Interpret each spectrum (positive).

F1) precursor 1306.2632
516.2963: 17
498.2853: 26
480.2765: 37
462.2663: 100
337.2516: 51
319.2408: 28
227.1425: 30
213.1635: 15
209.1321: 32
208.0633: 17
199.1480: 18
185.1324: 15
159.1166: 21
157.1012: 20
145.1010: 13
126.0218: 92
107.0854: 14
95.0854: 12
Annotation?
By mass alone: 159.1166 C12H15+, 157.1012 C12H13+, 145.1010 C11H13+, 107.0854 C8H11+, 95.0854 C7H11+. Observed at 5.6 min.

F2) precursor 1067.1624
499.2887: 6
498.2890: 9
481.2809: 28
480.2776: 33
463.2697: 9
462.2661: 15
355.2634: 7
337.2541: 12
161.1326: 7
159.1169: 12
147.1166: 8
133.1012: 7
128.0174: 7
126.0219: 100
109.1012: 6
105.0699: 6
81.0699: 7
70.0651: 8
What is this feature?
By mass alone: 161.1326 C12H17+, 159.1169 C12H15+, 147.1166 C11H15+, 133.1012 C10H13+, 109.1012 C8H13+, 105.0699 C8H9+, 81.0699 C6H9+, 70.0651 C4H8N+. Observed at 5.2 min.

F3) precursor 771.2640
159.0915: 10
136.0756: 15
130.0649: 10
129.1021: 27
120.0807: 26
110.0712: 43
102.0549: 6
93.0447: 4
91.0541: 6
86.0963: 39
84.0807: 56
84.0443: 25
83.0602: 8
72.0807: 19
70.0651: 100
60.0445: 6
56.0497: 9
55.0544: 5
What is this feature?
By mass alone: 159.0915 C10H11N2+, 136.0756 C8H10NO+, 130.0649 C9H8N+, 129.1021 C6H13N2O+, 120.0807 C8H10N+, 110.0712 C5H8N3+, 102.0549 C4H8NO2+, 91.0541 C7H7+, 86.0963 C5H12N+, 84.0807 C5H10N+, 84.0443 C4H6NO+, 83.0602 C4H7N2+, 72.0807 C4H10N+, 70.0651 C4H8N+, 60.0445 C2H6NO+, 56.0497 C3H6N+. Observed at 4.9 min.

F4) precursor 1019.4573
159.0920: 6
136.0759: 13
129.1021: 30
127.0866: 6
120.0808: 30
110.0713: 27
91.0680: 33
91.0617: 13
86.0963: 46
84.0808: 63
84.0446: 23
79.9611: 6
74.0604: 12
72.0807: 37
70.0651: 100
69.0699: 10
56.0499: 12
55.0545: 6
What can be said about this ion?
By mass alone: 159.0920 C10H11N2+, 136.0759 C8H10NO+, 129.1021 C6H13N2O+, 127.0866 C6H11N2O+, 120.0808 C8H10N+, 110.0713 C5H8N3+, 86.0963 C5H12N+, 84.0808 C5H10N+, 84.0446 C4H6NO+, 74.0604 C3H8NO+, 72.0807 C4H10N+, 70.0651 C4H8N+, 69.0699 C5H9+, 56.0499 C3H6N+, 55.0545 C4H7+. Observed at 5.2 min.

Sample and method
Sample origin: Mus musculus
MS platform: Q Exactive
Sample: material: gallbladder; genotype: wild type; extract: 70% methanol
Dataset: BAAT knockout mouse metabolome
